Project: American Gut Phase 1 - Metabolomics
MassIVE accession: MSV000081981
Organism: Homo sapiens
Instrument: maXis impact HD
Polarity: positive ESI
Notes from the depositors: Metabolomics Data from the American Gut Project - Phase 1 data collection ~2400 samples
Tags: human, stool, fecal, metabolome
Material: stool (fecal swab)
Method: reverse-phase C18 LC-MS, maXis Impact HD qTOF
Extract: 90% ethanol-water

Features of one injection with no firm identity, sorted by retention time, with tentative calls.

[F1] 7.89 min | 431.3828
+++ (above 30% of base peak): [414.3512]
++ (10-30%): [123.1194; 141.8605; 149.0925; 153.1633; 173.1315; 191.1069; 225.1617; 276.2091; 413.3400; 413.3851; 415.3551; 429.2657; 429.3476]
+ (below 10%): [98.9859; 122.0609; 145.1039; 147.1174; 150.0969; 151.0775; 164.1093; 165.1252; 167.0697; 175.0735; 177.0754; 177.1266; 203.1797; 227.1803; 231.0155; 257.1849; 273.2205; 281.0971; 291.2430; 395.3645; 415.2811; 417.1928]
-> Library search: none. No formula scored well. Low-mass fragments fit 173.1315 C13H17+, 153.1633 C11H21+, 147.1174 C11H15+.

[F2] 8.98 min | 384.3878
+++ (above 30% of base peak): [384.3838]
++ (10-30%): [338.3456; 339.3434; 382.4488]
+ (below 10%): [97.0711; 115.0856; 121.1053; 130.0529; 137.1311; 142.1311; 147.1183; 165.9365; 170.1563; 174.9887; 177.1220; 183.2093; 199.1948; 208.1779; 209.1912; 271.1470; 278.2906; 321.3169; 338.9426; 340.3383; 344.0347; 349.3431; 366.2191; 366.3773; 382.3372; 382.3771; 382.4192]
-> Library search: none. No formula scored well. Neutral losses: H2O to 366.3773, C2H6O to 338.3456. Low-mass fragments fit 115.0856 C5H11N2O+.

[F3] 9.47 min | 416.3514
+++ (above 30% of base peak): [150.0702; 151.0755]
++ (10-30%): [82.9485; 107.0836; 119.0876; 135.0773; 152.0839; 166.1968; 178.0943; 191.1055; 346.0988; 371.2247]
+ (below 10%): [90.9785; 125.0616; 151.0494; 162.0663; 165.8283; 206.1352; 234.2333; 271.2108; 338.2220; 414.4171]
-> Tentative composition C27H46NO2+.
